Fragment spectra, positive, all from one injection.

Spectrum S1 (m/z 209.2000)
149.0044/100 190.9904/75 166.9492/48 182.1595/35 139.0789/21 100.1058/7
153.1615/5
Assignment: Tentative composition C13H25N2+. A better scan would help confirm this. Some main peaks are unassigned, so the spectrum may be mixed. Elutes at 1944 s.

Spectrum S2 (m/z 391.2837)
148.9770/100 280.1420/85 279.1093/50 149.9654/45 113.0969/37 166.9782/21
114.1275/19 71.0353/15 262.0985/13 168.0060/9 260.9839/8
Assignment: Tentative composition C24H39O4+. A better scan would help confirm this. Some main peaks are unassigned, so the spectrum may be mixed. Elutes at 1854 s.

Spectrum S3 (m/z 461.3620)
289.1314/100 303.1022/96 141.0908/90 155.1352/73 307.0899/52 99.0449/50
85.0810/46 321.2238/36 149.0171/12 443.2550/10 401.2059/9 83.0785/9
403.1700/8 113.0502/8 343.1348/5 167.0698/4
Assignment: Tentative composition C29H49O4+. Another ion of the same compound would help confirm this. Some main peaks are unassigned, so the spectrum may be mixed. Elutes at 1876 s.

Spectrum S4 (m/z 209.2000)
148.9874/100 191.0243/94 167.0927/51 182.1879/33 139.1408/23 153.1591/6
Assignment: Likely siloxane background ion. A better scan would help confirm this. Elutes at 1850 s.

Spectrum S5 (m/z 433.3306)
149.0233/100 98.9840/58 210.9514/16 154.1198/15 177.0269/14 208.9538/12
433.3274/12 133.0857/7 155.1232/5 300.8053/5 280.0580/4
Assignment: Tentative composition C27H45O4+. Elutes at 1944 s.

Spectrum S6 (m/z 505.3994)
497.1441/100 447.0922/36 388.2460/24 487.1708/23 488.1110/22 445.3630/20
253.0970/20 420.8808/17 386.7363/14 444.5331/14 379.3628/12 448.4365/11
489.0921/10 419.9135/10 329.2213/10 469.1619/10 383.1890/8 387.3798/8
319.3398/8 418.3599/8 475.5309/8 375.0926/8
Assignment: Tentative composition C30H53N2O4+. A better scan would help confirm this. Some main peaks are unassigned, so the spectrum may be mixed. Elutes at 1848 s.

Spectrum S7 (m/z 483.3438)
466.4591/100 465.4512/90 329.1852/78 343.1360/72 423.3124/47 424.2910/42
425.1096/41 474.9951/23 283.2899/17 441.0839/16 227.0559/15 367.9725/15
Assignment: Tentative composition C29H48NaO4+. Another ion of the same compound would help confirm this. Elutes at 1893 s.

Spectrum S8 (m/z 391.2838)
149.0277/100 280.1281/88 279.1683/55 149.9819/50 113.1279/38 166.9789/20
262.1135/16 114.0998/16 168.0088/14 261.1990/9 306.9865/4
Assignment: Tentative composition C24H39O4+. Some main peaks are unassigned, so the spectrum may be mixed. Elutes at 1833 s.

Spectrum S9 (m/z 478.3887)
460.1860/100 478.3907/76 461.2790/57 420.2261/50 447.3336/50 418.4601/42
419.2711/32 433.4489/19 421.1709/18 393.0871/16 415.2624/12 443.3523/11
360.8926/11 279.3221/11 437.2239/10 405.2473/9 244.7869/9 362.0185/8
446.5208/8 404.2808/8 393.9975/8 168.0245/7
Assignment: Tentative composition C29H52NO4+. A better scan would help confirm this. Some main peaks are unassigned, so the spectrum may be mixed. Elutes at 1831 s.

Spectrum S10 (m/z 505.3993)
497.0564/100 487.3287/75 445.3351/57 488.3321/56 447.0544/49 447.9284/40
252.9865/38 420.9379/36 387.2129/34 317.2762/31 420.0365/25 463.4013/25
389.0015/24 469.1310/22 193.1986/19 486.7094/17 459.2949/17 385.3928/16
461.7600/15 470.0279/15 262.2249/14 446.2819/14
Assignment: Tentative composition C30H53N2O4+. A better scan would help confirm this. Some main peaks are unassigned, so the spectrum may be mixed. Elutes at 1837 s.

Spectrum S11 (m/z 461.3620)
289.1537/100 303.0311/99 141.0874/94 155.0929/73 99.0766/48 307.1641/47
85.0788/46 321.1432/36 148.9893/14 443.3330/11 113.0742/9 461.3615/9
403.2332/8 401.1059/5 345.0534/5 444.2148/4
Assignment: Tentative composition C29H49O4+. Another ion of the same compound would help confirm this. Some main peaks are unassigned, so the spectrum may be mixed. Elutes at 1845 s.

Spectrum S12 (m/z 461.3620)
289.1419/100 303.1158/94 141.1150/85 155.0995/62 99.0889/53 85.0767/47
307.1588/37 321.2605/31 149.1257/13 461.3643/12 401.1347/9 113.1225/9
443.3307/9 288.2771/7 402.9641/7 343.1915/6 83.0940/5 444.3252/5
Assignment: Tentative composition C29H49O4+. Another ion of the same compound would help confirm this. Some main peaks are unassigned, so the spectrum may be mixed. Elutes at 1835 s.

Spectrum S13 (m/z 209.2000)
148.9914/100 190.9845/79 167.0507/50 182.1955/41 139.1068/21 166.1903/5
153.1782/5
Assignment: Tentative composition C13H25N2+. A better scan would help confirm this. Some main peaks are unassigned, so the spectrum may be mixed. Elutes at 1923 s.

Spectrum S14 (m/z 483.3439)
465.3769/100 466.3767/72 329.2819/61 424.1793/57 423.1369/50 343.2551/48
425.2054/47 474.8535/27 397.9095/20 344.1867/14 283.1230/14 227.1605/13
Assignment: Tentative composition C29H48NaO4+. Another ion of the same compound would help confirm this. Elutes at 1925 s.

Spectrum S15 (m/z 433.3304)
149.0233/100(C8H5O3+) 98.9839/64 154.1205/18 210.9507/13 177.0264/10 208.9538/9
155.1232/8 323.2247/8(C19H31O4+) 129.8694/4 169.9628/4
Assignment: Tentative composition C27H45O4+. Elutes at 1861 s.
Structure candidates for C27H44O4 [M+H]+, most likely first: 2-O-decyl 1-O-nonyl benzene-1,2-dicarboxylate, CCCCCCCCCCOC(=O)c1ccccc1C(=O)OCCCCCCCCC, p=0.16; none of these, p=0.84

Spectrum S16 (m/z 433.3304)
149.0234/100(C8H5O3+) 98.9840/53 154.1201/22 208.9533/10 210.9509/10 177.0260/9
323.2228/7(C19H31O4+) 373.1594/5 133.0866/5 155.1244/5 351.3127/4 137.1111/4
Assignment: Tentative composition C27H45O4+. Elutes at 1902 s.
Structure candidates for C27H44O4 [M+H]+, most likely first: 2-O-decyl 1-O-nonyl benzene-1,2-dicarboxylate, CCCCCCCCCCOC(=O)c1ccccc1C(=O)OCCCCCCCCC, p=0.16; none of these, p=0.84

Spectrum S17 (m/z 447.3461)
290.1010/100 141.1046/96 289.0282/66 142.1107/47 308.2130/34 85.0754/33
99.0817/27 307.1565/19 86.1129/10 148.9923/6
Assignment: Tentative composition C28H47O4+. A better scan would help confirm this. Some main peaks are unassigned, so the spectrum may be mixed. Elutes at 1829 s.

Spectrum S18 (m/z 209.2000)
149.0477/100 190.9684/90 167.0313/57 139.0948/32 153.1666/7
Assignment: Likely siloxane background ion. A better scan would help confirm this. Elutes at 1840 s.

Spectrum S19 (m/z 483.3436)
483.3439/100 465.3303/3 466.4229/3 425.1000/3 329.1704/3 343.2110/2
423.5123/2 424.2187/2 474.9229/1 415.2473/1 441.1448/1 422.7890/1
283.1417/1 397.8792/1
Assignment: Tentative composition C29H48NaO4+. Another ion of the same compound would help confirm this. Elutes at 1873 s.

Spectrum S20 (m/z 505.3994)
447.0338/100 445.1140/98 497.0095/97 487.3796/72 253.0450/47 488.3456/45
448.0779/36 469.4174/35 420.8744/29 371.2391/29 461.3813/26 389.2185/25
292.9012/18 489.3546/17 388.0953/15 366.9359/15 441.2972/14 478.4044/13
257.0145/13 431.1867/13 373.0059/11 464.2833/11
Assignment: Tentative composition C30H53N2O4+. A better scan would help confirm this. Some main peaks are unassigned, so the spectrum may be mixed. Elutes at 1910 s.

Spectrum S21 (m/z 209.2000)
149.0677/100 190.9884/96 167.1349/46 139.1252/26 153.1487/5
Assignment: Tentative composition C13H25N2+. A better scan would help confirm this. Some main peaks are unassigned, so the spectrum may be mixed. Elutes at 1902 s.

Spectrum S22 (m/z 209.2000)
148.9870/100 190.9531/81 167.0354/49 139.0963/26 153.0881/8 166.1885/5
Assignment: Likely siloxane background ion. A better scan would help confirm this. Elutes at 1861 s.

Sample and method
Acquired on: LTQ Velos ETD
Method: LC-MS/MS lipidomics, positive mode
Run type: blank
Study: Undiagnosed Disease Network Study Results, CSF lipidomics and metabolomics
